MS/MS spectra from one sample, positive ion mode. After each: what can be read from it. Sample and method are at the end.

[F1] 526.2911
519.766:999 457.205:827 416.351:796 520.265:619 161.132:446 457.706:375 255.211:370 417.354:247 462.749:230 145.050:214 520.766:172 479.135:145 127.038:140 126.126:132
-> Low-mass fragments fit 161.132 C12H17+. No confident formula. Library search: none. Retention 3.2 min.

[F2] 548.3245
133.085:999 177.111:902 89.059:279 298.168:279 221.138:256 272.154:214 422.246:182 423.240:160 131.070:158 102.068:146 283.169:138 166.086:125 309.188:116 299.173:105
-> Tentative composition C23H50NO13+. Confidence 0.58. Retention 3.7 min.
Peak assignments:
m/z 309.188 C14H29O7+
m/z 283.169 C19H23O2+
m/z 221.138 C10H21O5+
m/z 177.111 C8H17O4+
m/z 166.086 C9H12NO2+
m/z 133.085 C6H13O3+
m/z 131.070 C6H11O3+
m/z 89.059 C4H9O2+
Candidates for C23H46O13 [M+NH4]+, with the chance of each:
O=C(O)CCOCCOCCOCCOCCOCCOCCOCCOCCOCCOCCO, p=0.21
COC(=O)COCCOCCOCCOCCOCCOCCOCCOCCOCCOCCO, p=0.09
not listed, p=0.70

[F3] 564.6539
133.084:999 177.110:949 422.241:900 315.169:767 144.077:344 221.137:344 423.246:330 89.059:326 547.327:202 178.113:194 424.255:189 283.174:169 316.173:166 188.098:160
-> Low-mass fragments fit 89.059 C4H9O2+. Possible markers: 89.059 (polyethylene glycol unit). No confident formula. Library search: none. Retention 3.7 min.

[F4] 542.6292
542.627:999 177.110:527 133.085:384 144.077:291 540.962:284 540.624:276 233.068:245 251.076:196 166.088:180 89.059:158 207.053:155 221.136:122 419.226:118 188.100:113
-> Low-mass fragments fit 133.085 C6H13O3+, 89.059 C4H9O2+. Possible markers: 133.085 (polyethylene glycol unit), 89.059 (polyethylene glycol unit). No confident formula. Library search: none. Retention 3.6 min.

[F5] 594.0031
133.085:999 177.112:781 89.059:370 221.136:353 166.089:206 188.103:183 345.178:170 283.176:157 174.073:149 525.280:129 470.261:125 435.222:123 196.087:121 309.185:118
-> Low-mass fragments fit 89.059 C4H9O2+. Possible markers: 89.059 (polyethylene glycol unit). No confident formula. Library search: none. Retention 3.8 min.

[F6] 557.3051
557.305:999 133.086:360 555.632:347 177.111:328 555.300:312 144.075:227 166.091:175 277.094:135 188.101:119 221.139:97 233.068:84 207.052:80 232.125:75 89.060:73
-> [M+Na]+ of C30H46O8; a weak lead is Neriifolin, COC1C(O)C(C)OC(OC2CCC3(C)C(CCC4C3CCC3(C)C(C5=CC(=O)OC5)CCC43O)C2)C1O or something close to it. Retention 3.7 min.

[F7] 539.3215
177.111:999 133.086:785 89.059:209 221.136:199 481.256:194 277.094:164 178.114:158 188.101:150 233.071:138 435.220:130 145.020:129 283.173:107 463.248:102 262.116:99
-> Low-mass fragments fit 133.086 C6H13O3+. Possible markers: 133.086 (polyethylene glycol unit). No confident formula. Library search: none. Retention 3.7 min.

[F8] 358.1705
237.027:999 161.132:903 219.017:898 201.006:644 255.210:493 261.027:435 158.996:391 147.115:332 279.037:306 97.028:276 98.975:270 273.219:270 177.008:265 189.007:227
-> Reads as calcium adduct ion (CaC10H30N4O7+). Confidence 0.55. Retention 3.2 min.

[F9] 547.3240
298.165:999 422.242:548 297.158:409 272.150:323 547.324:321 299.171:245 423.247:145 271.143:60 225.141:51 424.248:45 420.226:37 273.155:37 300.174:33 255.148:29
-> Tentative composition C32H43N4O4+. A better scan would help confirm this. Confidence 0.69. Retention 3.8 min.
Peak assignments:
m/z 547.324 C32H43N4O4+ precursor
m/z 422.242 C25H32N3O3+ (C7H11NO lost)
m/z 298.165 C18H22N2O2+•
m/z 297.158 C18H21N2O2+
m/z 271.143 C16H19N2O2+

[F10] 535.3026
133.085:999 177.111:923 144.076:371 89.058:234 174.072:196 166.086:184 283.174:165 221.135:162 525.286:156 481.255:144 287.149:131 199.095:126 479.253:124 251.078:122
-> Low-mass fragments fit 166.086 C9H12NO2+, 144.076 C5H10N3O2+. No confident formula. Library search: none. Retention 3.6 min.

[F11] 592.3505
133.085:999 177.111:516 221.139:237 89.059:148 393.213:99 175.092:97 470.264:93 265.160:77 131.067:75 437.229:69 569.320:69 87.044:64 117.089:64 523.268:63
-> Low-mass fragments fit 89.059 C4H9O2+, 87.044 C4H7O2+. No confident formula. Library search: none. Retention 3.8 min.

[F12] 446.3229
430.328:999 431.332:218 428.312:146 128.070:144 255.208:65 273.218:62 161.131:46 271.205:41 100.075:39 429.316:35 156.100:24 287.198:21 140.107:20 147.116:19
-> Ion formula C27H44NO4+; adduct and structure open. Retention 3.6 min.

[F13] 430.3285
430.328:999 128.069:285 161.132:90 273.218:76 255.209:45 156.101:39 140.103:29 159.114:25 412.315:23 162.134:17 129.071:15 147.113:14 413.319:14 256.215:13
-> Tentative composition C27H44NO3+. A better scan would help confirm this. Confidence 0.89. Retention 3.4 min.
Peak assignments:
m/z 430.328 C27H44NO3+ precursor
m/z 255.209 C19H27+ (C8H17NO3 lost)
m/z 161.132 C12H17+
m/z 156.101 C8H14NO2+
m/z 128.069 C6H10NO2+

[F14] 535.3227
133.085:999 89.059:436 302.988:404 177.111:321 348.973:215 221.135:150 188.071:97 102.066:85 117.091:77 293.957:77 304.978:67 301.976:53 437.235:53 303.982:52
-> Low-mass fragments fit 117.091 C6H13O2+, 89.059 C4H9O2+. Possible markers: 89.059 (polyethylene glycol unit). No confident formula. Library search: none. Retention 3.7 min.

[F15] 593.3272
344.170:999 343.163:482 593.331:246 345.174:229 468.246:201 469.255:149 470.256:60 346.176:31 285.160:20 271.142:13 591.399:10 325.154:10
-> Likely formula C33H44N4O6 ([M+H]+, ion C33H45N4O6+). Retention 3.3 min.

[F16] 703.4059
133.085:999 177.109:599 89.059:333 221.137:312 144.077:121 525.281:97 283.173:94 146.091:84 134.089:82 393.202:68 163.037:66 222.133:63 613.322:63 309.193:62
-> Low-mass fragments fit 146.091 C5H12N3O2+. No confident formula. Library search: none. Retention 3.5 min.

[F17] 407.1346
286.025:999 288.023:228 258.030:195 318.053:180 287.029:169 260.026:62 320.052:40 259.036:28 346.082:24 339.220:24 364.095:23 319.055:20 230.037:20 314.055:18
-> C20H23ClN2O5, seen as [M+H]+; assigned to Amlodipine metabolite M9, CCOC(=O)c1c(COCCN)nc(C)c(C(=O)OC)c1-c1ccccc1Cl. Some main peaks are unassigned, so the spectrum may be mixed. Retention 3.4 min.

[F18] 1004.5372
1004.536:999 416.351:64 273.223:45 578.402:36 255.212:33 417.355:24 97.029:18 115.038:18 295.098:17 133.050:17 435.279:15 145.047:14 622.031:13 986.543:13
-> Likely formula C49H81NO20 ([M+H]+, ion C49H82NO20+). Confidence 0.90. Retention 3.3 min.
Peak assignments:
m/z 1004.536 C49H82NO20+ precursor
m/z 578.402 C33H56NO7+
m/z 416.351 C27H46NO2+
m/z 295.098 C21H13NO+•
m/z 133.050 C5H9O4+
m/z 115.038 C5H7O3+

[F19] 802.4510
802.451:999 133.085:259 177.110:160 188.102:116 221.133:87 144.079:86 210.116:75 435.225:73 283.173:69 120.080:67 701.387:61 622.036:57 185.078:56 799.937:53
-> Low-mass fragments fit 133.085 C6H13O3+, 120.080 C8H10N+. Possible markers: 133.085 (polyethylene glycol unit), 120.080 (phenylalanine immonium). No confident formula. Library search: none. Retention 3.7 min.

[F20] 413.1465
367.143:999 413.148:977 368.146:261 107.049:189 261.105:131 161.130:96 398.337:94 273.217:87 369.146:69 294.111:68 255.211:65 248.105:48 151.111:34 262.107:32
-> Mass differences fit CH2O2 to 367.143. Low-mass fragments fit 107.049 C7H7O+. No confident formula. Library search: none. Retention 3.3 min.

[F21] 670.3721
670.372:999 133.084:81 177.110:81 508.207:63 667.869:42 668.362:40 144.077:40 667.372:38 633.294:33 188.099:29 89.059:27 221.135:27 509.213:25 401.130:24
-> Tentative composition C32H57NNaO12+. This ion alone may not settle the call. Retention 3.4 min.

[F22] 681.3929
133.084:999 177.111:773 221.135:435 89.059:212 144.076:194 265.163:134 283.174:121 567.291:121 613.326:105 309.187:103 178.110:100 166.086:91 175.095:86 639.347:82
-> Low-mass fragments fit 144.076 C5H10N3O2+, 89.059 C4H9O2+. Possible markers: 89.059 (polyethylene glycol unit). No confident formula. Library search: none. Retention 3.4 min.

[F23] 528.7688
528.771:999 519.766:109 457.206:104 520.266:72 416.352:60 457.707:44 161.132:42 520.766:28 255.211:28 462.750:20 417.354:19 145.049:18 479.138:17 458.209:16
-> Low-mass fragments fit 161.132 C12H17+. No confident formula. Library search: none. Retention 3.1 min.

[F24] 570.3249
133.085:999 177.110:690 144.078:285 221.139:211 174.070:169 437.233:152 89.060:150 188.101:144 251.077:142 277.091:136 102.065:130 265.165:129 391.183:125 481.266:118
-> Low-mass fragments fit 102.065 C3H8N3O+, 89.060 C4H9O2+. No confident formula. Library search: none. Retention 3.7 min.

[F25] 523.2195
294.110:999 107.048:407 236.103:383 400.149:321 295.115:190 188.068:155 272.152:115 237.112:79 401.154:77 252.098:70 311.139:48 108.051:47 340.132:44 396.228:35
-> Candidate ion formulas, none certain: C24H35N4O7S+ 0.30. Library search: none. Retention 3.4 min.

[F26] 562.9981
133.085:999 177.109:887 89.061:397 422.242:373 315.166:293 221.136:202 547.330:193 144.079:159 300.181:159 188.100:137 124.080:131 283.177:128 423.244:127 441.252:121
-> No confident formula. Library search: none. Retention 3.7 min.

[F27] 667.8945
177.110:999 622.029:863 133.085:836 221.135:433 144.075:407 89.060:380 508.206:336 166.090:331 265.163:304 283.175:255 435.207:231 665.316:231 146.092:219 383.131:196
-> Low-mass fragments fit 146.092 C5H12N3O2+, 89.060 C4H9O2+. Possible markers: 89.060 (polyethylene glycol unit). No confident formula. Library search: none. Retention 3.4 min.

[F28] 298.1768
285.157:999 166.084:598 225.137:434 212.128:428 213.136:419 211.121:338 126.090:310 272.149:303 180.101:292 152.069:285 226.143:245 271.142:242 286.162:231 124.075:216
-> No confident formula. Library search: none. Retention 3.4 min.

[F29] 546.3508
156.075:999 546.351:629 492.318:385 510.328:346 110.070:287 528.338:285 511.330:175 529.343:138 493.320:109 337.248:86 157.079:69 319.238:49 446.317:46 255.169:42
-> Ion formula C30H48N3O6+; adduct and structure open. A better scan would help confirm this. Retention 3.5 min.

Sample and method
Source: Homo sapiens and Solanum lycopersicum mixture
Instrument: maXis
Study design: Benchmark dataset of defined mixtures of four extracts (NIST human serum, two human fecal samples, tomato seedling) at different ratios, run in triplicate. Three chromatographic conditions were run on a qTOF to test ordination methods.
Run details: extract: 70/30 methanol/water, SPE Oasis HLB; material: mixture of human serum (NIST SRM 1950), human fecal extracts and tomato seedling extract; serum percent: 20
Study: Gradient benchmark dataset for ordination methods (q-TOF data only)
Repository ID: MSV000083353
